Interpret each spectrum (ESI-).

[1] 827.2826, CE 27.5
HIGH (above 30% of base peak): 125.024 [C6H5O3-] | MID (5-30%): 97.029 [C5H5O2-], 59.014 [C2H3O2-], 149.046 [C5H9O5-], 89.024 [C3H5O3-], 71.014 [C3H3O2-], 329.088 [C14H17O9-], 101.024 [C4H5O3-] | LOW (below 5%): 126.028, 69.035, 99.009, 191.056, 203.056
Result: Ion formula probably C34H51O23-.

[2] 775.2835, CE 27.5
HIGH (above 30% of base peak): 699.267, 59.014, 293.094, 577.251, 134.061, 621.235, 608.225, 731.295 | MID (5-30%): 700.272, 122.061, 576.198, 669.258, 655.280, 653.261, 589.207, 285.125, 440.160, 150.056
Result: Neutral losses: CO2 to 731.295. By mass alone: 134.061 C8H8NO-, 122.061 C7H8NO-, 59.014 C2H3O2-.

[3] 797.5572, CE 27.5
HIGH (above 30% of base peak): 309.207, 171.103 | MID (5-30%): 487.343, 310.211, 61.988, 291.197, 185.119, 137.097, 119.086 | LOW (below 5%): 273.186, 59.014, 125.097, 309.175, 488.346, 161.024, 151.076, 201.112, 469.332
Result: By mass alone: 171.103 C9H15O3-, 137.097 C9H13O-, 119.086 C9H11-.

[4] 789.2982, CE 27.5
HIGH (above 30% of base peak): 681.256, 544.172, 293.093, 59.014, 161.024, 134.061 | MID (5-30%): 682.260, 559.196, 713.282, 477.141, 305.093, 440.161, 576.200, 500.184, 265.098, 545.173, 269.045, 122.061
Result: By mass alone: 122.061 C7H8NO-, 59.014 C2H3O2-.

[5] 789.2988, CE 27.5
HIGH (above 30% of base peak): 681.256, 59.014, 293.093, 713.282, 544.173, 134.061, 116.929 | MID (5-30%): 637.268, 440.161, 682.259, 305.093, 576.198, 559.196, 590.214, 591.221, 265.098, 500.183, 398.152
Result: By mass alone: 59.014 C2H3O2-.

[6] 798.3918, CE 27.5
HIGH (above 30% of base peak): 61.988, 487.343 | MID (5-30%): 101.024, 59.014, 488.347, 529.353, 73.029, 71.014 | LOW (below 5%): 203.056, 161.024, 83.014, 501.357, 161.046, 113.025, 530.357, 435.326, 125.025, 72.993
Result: By mass alone: 101.024 C4H5O3-, 73.029 C3H5O2-, 71.014 C3H3O2-, 59.014 C2H3O2-.

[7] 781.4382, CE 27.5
HIGH (above 30% of base peak): 277.217 [C18H29O2-], 225.113 [C12H17O4-], 207.102 [C12H15O3-] | MID (5-30%): 721.416 [C39H61O12-], 59.014 [C2H3O2-], 278.221, 181.124 [C11H17O2-], 461.202, 99.009 [C4H3O3-], 163.113 [C11H15O-], 443.192 | LOW (below 5%): 722.418, 253.094 [C9H17O8-], 243.124 [C12H19O5-], 71.014 [C3H3O2-], 226.117, 61.988, 97.030 [C5H5O2-]
Result: Ion formula probably C41H65O14-.

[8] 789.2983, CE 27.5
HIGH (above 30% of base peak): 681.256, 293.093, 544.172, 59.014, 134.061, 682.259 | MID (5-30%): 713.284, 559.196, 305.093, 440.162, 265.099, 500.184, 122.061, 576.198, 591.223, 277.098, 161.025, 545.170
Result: By mass alone: 122.061 C7H8NO-, 59.014 C2H3O2-.

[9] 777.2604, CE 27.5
HIGH (above 30% of base peak): 389.182 [C18H29O9-], 161.024 [C9H5O3-], 59.014 [C2H3O2-], 73.029 [C3H5O2-] | MID (5-30%): 71.014 [C3H3O2-], 101.025 [C4H5O3-], 181.051 [C9H9O4-], 167.108 [C10H15O2-], 133.030 [C8H5O2-], 135.045 [C8H7O2-], 163.041 [C9H7O3-], 485.239 [C24H37O10-], 96.960, 701.247 [C35H41O15-], 83.014 [C4H3O2-], 134.061, 343.082 [C18H15O7-], 390.185
Result: Ion formula probably C37H45O18-.

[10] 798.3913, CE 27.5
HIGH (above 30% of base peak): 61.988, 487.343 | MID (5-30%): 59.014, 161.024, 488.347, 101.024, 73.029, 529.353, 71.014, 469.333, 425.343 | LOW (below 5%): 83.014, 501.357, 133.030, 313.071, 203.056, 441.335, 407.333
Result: By mass alone: 101.024 C4H5O3-, 73.029 C3H5O2-, 71.014 C3H3O2-, 59.014 C2H3O2-.

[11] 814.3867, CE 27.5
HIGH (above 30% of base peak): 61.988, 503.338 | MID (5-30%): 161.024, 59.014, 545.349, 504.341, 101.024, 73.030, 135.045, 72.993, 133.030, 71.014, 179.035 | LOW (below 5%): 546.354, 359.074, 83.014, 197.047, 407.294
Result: By mass alone: 101.024 C4H5O3-, 73.030 C3H5O2-, 72.993 C2HO3-, 71.014 C3H3O2-, 59.014 C2H3O2-.

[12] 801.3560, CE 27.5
HIGH (above 30% of base peak): 59.014 [C2H3O2-], 611.344 [C32H51O11-], 71.014 [C3H3O2-] | MID (5-30%): 113.024 [C5H5O3-], 629.354, 101.024 [C4H5O3-], 85.030 [C4H5O2-], 593.332, 671.365 [C34H55O13-], 89.025 [C3H5O3-], 612.346, 161.024 [C9H5O3-], 61.988, 73.029 [C3H5O2-], 161.045 [C6H9O5-], 125.025 [C6H5O3-], 653.352 | LOW (below 5%): 83.014 [C4H3O2-]
Result: Ion formula probably C38H57O18-.

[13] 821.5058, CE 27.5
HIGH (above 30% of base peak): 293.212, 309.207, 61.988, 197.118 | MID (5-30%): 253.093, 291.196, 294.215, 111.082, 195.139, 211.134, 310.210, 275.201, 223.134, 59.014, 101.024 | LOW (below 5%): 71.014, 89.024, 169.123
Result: By mass alone: 111.082 C7H11O-, 101.024 C4H5O3-, 59.014 C2H3O2-.

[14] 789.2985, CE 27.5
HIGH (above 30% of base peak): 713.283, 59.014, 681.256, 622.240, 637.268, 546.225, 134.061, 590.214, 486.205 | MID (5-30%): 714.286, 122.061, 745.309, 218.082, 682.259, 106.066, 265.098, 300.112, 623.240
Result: Neutral losses: CO2 to 745.309. By mass alone: 122.061 C7H8NO-, 106.066 C7H8N-, 59.014 C2H3O2-.

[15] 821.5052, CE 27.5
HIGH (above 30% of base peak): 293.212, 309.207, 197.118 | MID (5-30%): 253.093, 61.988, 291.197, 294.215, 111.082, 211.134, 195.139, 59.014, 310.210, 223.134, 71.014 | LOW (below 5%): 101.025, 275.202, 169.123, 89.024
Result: By mass alone: 111.082 C7H11O-, 71.014 C3H3O2-, 59.014 C2H3O2-.

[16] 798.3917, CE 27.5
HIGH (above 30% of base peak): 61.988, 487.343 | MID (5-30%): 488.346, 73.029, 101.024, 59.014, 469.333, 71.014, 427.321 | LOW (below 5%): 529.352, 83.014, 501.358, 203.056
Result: By mass alone: 101.024 C4H5O3-, 73.029 C3H5O2-, 71.014 C3H3O2-, 59.014 C2H3O2-.

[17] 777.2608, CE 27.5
HIGH (above 30% of base peak): 161.024 [C9H5O3-], 59.014 [C2H3O2-], 389.182 [C18H29O9-], 701.248 [C35H41O15-], 134.061, 133.029 [C8H5O2-], 397.139, 135.045 [C8H7O2-] | MID (5-30%): 71.014 [C3H3O2-], 73.029 [C3H5O2-], 317.115, 334.118, 101.025 [C4H5O3-], 575.217, 733.273 [C36H45O16-], 181.050 [C9H9O4-], 335.124, 150.033 [C8H6O3-•]
Result: Ion formula probably C37H45O18-.

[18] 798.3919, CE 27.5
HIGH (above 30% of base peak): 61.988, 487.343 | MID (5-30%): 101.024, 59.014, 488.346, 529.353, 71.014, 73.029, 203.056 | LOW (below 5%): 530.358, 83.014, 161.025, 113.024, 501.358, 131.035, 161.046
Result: By mass alone: 101.024 C4H5O3-, 73.029 C3H5O2-, 71.014 C3H3O2-, 59.014 C2H3O2-.

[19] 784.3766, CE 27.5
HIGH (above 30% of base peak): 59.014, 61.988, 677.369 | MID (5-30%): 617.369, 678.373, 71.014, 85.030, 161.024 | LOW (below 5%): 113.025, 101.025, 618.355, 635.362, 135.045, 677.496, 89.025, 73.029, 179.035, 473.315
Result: By mass alone: 85.030 C4H5O2-, 71.014 C3H3O2-, 59.014 C2H3O2-.

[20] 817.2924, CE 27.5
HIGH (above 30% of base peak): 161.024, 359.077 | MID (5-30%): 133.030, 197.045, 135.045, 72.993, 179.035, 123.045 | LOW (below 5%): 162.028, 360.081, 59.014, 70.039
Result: By mass alone: 123.045 C7H7O2-, 72.993 C2HO3-.

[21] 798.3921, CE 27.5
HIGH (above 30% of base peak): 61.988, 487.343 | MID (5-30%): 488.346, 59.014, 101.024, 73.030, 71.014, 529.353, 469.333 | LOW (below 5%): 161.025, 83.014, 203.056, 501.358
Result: By mass alone: 101.024 C4H5O3-, 73.030 C3H5O2-, 71.014 C3H3O2-, 59.014 C2H3O2-.

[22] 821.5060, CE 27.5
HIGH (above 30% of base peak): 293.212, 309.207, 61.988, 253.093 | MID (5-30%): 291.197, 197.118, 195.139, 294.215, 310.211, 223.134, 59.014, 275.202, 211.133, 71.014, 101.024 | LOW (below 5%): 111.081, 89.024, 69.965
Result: By mass alone: 101.024 C4H5O3-, 71.014 C3H3O2-, 59.014 C2H3O2-.

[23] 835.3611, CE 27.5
HIGH (above 30% of base peak): 59.014 [C2H3O2-] | MID (5-30%): 71.014 [C3H3O2-], 373.187 [C18H29O8-], 101.024 [C4H5O3-] | LOW (below 5%): 113.025, 89.024, 73.030, 331.176, 85.030, 161.046
Result: Ion formula probably C38H59O20-.

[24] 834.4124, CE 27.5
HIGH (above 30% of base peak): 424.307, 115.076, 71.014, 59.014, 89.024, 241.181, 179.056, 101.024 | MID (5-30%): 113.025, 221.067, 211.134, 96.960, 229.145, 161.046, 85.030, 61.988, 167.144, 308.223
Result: By mass alone: 167.144 C11H19O-, 115.076 C6H11O2-, 113.025 C5H5O3-, 101.024 C4H5O3-, 89.024 C3H5O3-, 85.030 C4H5O2-, 71.014 C3H3O2-, 59.014 C2H3O2-.

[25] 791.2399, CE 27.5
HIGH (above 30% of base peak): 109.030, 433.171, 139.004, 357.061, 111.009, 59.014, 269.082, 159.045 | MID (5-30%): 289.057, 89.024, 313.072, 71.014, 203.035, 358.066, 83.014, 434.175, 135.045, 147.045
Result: By mass alone: 111.009 C5H3O3-, 109.030 C6H5O2-, 89.024 C3H5O3-, 83.014 C4H3O2-, 71.014 C3H3O2-, 59.014 C2H3O2-.

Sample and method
Study organism: Perilla frutescens
Mass spectrometer: Q Exactive
Project: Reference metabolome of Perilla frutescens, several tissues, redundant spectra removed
